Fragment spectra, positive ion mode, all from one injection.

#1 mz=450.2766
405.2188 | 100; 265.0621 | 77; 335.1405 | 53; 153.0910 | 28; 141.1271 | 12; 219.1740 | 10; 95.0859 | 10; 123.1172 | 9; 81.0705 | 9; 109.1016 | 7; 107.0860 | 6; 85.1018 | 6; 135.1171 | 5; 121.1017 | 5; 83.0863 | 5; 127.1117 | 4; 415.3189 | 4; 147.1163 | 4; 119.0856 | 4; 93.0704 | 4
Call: Candidate ion formulas, none certain: C25H41NO4P+ 0.30. Neutral losses: C2H7N to 405.2188. Low-mass fragments fit 135.1171 C10H15+, 123.1172 C9H15+, 109.1016 C8H13+, 107.0860 C8H11+, 95.0859 C7H11+, 85.1018 C6H13+, 81.0705 C6H9+. RT = 670 s

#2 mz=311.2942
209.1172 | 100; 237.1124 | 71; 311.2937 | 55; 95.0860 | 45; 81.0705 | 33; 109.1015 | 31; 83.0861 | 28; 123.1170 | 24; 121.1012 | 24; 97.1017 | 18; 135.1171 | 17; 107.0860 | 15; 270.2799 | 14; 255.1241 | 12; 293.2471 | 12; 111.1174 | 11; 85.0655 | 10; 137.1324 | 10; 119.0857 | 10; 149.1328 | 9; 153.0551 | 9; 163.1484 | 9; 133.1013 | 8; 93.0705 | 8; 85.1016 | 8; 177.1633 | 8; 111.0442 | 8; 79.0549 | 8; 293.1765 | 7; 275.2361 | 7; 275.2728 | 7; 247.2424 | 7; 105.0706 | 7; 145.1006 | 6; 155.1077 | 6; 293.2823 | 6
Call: The ion is C20H39O2+. (p = 0.94). RT = 676 s.
Peak assignments: 311.2937 = precursor; 275.2728 = C20H35+ (loss of 2 H2O); 247.2424 = C18H31+ (loss of C2H8O2); 163.1484 = C12H19+ (loss of C8H20O2); 155.1077 = C9H15O2+ (loss of C11H24); 149.1328 = C11H17+ (loss of C9H22O2); 137.1324 = C10H17+ (loss of C10H22O2); 135.1171 = C10H15+ (loss of C10H24O2); 123.1170 = C9H15+ (loss of C11H24O2); 119.0857 = C9H11+ (loss of C11H28O2); 111.1174 = C8H15+; 109.1015 = C8H13+; 107.0860 = C8H11+; 105.0706 = C8H9+; 97.1017 = C7H13+; 95.0860 = C7H11+; 93.0705 = C7H9+; 85.1016 = C6H13+; 85.0655 = C5H9O+; 83.0861 = C6H11+; 81.0705 = C6H9+; 79.0549 = C6H7+

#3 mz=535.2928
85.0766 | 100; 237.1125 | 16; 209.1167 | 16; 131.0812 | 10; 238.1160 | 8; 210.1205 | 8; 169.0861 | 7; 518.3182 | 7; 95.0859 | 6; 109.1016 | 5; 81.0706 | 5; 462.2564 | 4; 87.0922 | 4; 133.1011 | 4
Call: Low-mass fragments fit 95.0859 C7H11+, 85.0766 C4H9N2+. RT = 669 s

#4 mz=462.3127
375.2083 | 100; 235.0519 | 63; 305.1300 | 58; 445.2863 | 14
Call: Tentative composition C27H45NO3P+. Another ion of the same compound would help confirm this. (p = 0.89). RT = 709 s.
Peak assignments: 445.2863 = C27H42O3P+ (loss of NH3); 375.2083 = C22H32O3P+ (loss of C5H13N); 305.1300 = C17H22O3P+ (loss of C10H23N); 235.0519 = C12H12O3P+

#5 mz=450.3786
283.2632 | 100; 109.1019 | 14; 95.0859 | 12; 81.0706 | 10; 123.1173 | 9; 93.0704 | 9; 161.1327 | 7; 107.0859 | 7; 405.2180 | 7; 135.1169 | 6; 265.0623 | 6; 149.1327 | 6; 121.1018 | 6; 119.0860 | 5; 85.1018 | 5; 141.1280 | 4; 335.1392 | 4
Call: Candidate ion formulas, none certain: C24H52NO6+ 0.44. Low-mass fragments fit 161.1327 C12H17+, 149.1327 C11H17+, 135.1169 C10H15+, 123.1173 C9H15+, 119.0860 C9H11+, 107.0859 C8H11+, 95.0859 C7H11+, 93.0704 C7H9+. RT = 686 s

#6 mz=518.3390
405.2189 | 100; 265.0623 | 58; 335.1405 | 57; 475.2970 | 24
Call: Candidate ion formulas, none certain: C30H49NO4P+ 0.41. RT = 709 s

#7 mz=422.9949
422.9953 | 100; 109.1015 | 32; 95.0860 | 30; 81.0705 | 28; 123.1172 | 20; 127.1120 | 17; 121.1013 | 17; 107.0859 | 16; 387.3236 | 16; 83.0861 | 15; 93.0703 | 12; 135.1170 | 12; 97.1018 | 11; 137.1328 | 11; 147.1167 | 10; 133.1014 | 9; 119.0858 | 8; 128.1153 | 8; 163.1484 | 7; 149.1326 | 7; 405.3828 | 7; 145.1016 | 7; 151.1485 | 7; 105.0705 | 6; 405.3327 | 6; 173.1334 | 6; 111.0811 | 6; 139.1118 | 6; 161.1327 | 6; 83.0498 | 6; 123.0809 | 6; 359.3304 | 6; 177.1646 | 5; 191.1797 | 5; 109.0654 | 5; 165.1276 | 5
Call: Candidate ion formulas, none certain: C14H17BrClN2O6+ 0.32. Low-mass fragments fit 165.1276 C11H17O+, 163.1484 C12H19+, 161.1327 C12H17+, 151.1485 C11H19+, 149.1326 C11H17+, 147.1167 C11H15+, 145.1016 C11H13+, 139.1118 C9H15O+, 137.1328 C10H17+, 135.1170 C10H15+, 127.1120 C8H15O+, 123.1172 C9H15+, 123.0809 C8H11O+, 119.0858 C9H11+, 111.0811 C7H11O+, 109.1015 C8H13+, 109.0654 C7H9O+, 107.0859 C8H11+, 105.0705 C8H9+, 97.1018 C7H13+, 95.0860 C7H11+, 93.0703 C7H9+, 83.0861 C6H11+, 81.0705 C6H9+. RT = 664 s

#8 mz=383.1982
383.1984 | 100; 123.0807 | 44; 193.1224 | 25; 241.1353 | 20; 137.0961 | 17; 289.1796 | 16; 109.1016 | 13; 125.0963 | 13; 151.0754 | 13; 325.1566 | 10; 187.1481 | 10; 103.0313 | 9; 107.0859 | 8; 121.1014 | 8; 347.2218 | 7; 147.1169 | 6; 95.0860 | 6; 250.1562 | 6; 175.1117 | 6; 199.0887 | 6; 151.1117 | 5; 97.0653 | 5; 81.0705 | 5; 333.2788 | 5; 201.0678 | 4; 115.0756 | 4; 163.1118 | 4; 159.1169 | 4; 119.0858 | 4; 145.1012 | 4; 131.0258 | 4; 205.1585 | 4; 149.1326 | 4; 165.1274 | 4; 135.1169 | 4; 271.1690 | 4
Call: Candidate ion formulas, none certain: C20H32O5P+ 0.19. Neutral losses: HCl to 347.2218. Low-mass fragments fit 165.1274 C11H17O+, 163.1118 C11H15O+, 159.1169 C12H15+, 151.1117 C10H15O+, 149.1326 C11H17+, 147.1169 C11H15+, 145.1012 C11H13+, 137.0961 C9H13O+, 135.1169 C10H15+, 125.0963 C8H13O+, 123.0807 C8H11O+, 119.0858 C9H11+, 115.0756 C6H11O2+, 109.1016 C8H13+, 107.0859 C8H11+, 97.0653 C6H9O+, 95.0860 C7H11+, 81.0705 C6H9+. RT = 677 s

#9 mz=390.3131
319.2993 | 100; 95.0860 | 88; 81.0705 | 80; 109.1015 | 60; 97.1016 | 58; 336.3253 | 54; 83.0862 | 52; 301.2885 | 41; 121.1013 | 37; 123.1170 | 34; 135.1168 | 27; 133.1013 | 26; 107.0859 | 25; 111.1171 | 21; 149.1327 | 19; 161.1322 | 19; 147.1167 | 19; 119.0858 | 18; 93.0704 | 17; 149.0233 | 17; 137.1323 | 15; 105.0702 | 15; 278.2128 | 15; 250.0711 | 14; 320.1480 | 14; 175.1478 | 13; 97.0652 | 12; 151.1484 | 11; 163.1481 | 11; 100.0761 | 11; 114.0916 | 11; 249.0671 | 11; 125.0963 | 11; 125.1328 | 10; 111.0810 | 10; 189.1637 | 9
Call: Low-mass fragments fit 163.1481 C12H19+, 161.1322 C12H17+, 151.1484 C11H19+, 149.1327 C11H17+, 149.0233 C8H5O3+, 147.1167 C11H15+, 137.1323 C10H17+, 135.1168 C10H15+, 125.1328 C9H17+, 125.0963 C8H13O+, 123.1170 C9H15+, 119.0858 C9H11+, 114.0916 C6H12NO+, 111.1171 C8H15+, 111.0810 C7H11O+, 109.1015 C8H13+, 107.0859 C8H11+, 105.0702 C8H9+, 100.0761 C5H10NO+, 97.1016 C7H13+, 97.0652 C6H9O+, 95.0860 C7H11+, 93.0704 C7H9+, 83.0862 C6H11+. Commonly read as 149.0233 (phthalate), though other structures fit. RT = 665 s

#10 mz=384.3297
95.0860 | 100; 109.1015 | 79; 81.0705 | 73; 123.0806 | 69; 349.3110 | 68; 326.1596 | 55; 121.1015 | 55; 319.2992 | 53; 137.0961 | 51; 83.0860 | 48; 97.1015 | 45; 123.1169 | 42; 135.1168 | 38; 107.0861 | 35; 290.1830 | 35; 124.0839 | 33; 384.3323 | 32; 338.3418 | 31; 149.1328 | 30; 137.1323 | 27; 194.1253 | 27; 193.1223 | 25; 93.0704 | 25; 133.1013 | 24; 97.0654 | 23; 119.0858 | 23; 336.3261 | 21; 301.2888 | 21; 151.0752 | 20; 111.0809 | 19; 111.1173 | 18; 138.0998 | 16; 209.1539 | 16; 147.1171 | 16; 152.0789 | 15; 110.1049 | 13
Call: Candidate ion formulas, none certain: C23H46NOS+ 0.21. Neutral losses: CH4S to 336.3261. Low-mass fragments fit 149.1328 C11H17+, 147.1171 C11H15+, 137.1323 C10H17+, 137.0961 C9H13O+, 135.1168 C10H15+, 123.1169 C9H15+, 123.0806 C8H11O+, 119.0858 C9H11+, 111.1173 C8H15+, 111.0809 C7H11O+, 109.1015 C8H13+, 107.0861 C8H11+, 97.1015 C7H13+, 97.0654 C6H9O+, 95.0860 C7H11+, 93.0704 C7H9+, 83.0860 C6H11+, 81.0705 C6H9+. RT = 675 s

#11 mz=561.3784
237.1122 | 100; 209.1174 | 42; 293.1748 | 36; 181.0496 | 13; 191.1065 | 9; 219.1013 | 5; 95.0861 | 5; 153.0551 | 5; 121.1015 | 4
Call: Tentative composition C33H53O7+. (p = 0.61). RT = 665 s.
Peak assignments: 293.1748 = C17H25O4+; 237.1122 = C13H17O4+; 219.1013 = C13H15O3+; 209.1174 = C12H17O3+; 191.1065 = C12H15O2+; 181.0496 = C9H9O4+; 153.0551 = C8H9O3+; 95.0861 = C7H11+

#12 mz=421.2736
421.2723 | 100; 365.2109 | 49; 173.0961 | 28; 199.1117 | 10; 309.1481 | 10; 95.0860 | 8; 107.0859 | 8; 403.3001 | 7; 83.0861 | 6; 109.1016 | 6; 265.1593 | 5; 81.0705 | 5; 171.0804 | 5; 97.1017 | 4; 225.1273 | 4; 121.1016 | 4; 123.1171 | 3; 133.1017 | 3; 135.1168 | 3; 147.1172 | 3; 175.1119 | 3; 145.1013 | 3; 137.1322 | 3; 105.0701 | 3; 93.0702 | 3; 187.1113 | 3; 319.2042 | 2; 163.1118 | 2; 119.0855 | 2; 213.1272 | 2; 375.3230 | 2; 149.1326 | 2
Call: Candidate ion formulas, none certain: C28H37O3+ 0.89. Assuming C28H37O3+: fragments: 365.2109 C24H29O3+, 309.1481 C20H21O3+, 265.1593 C19H21O+, 225.1273 C16H17O+, 213.1272 C15H17O+, 199.1117 C14H15O+, 187.1113 C13H15O+, 175.1119 C12H15O+, 173.0961 C12H13O+, 171.0804 C12H11O+, 163.1118 C11H15O+, 149.1326 C11H17+, 147.1172 C11H15+, 145.1013 C11H13+, 137.1322 C10H17+, 135.1168 C10H15+, 123.1171 C9H15+, 119.0855 C9H11+, 109.1016 C8H13+, 107.0859 C8H11+, 105.0701 C8H9+, 97.1017 C7H13+, 95.0860 C7H11+, 93.0702 C7H9+, 83.0861 C6H11+, 81.0705 C6H9+. Neutral losses: C4H8 to 365.2109. RT = 681 s

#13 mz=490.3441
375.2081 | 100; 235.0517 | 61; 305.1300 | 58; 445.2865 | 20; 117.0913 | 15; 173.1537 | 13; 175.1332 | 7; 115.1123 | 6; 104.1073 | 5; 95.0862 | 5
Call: Tentative composition C29H49NO3P+. Another ion of the same compound would help confirm this. (p = 0.50). RT = 708 s.
Peak assignments: 445.2865 = C27H42O3P+ (loss of C2H7N); 375.2081 = C22H32O3P+ (loss of C7H17N); 305.1300 = C17H22O3P+ (loss of C12H27N); 235.0517 = C12H12O3P+; 95.0862 = C7H11+

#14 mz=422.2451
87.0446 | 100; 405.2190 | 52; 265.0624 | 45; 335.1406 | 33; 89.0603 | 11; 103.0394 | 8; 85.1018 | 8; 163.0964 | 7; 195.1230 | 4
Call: Tentative composition C23H37NO4P+. Another ion of the same compound would help confirm this. (p = 0.75). RT = 670 s.
Peak assignments: 405.2190 = C23H34O4P+ (loss of NH3); 335.1406 = C18H24O4P+ (loss of C5H13N); 265.0624 = C13H14O4P+ (loss of C10H23N); 85.1018 = C6H13+

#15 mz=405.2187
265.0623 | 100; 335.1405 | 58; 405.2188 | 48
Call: Likely formula C23H33O4P ([M+H]+, ion C23H34O4P+). Class: Organic phosphoric acids and derivatives. (p = 0.80). RT = 670 s.
Candidates for C23H33O4P [M+H]+, with the chance of each: CCC(C)(C)c1ccc(OP(=O)(OC)Oc2ccc(C(C)(C)CC)cc2)cc1 (in silico), p=0.18; none of these, p=0.82
Peak assignments: 405.2188 = precursor; 335.1405 = C18H24O4P+ (loss of C5H10); 265.0623 = C13H14O4P+ (loss of C10H20)

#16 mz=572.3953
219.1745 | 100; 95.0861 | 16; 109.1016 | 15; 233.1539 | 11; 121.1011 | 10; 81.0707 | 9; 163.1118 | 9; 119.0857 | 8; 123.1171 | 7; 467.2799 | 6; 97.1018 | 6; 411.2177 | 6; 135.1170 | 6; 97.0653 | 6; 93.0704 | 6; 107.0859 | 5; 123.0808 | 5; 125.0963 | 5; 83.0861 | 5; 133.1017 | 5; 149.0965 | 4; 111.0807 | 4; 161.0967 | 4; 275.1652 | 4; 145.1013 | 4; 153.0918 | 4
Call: Likely formula C34H50O6 ([M+NH4]+, ion C34H54NO6+). A better scan would help confirm this. (p = 0.82). RT = 675 s.
Peak assignments: 275.1652 = C17H23O3+; 233.1539 = C15H21O2+; 219.1745 = C15H23O+; 163.1118 = C11H15O+; 161.0967 = C11H13O+; 153.0918 = C9H13O2+; 149.0965 = C10H13O+; 145.1013 = C11H13+; 135.1170 = C10H15+; 125.0963 = C8H13O+; 123.1171 = C9H15+; 123.0808 = C8H11O+; 119.0857 = C9H11+; 111.0807 = C7H11O+; 109.1016 = C8H13+; 107.0859 = C8H11+; 97.1018 = C7H13+; 97.0653 = C6H9O+; 95.0861 = C7H11+; 93.0704 = C7H9+; 83.0861 = C6H11+; 81.0707 = C6H9+

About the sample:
Source given for the study: environmental samples
Mass spectrometer: Q Exactive
Preparation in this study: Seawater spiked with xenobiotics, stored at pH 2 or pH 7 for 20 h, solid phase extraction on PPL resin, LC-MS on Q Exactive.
Material: seawater extracted on PPL resin
Time: 20 h
Setting: coastal seawater pier
Treatment: xenobiotic mix spike
Storage ph: 7
Dose: 100 ng
Project: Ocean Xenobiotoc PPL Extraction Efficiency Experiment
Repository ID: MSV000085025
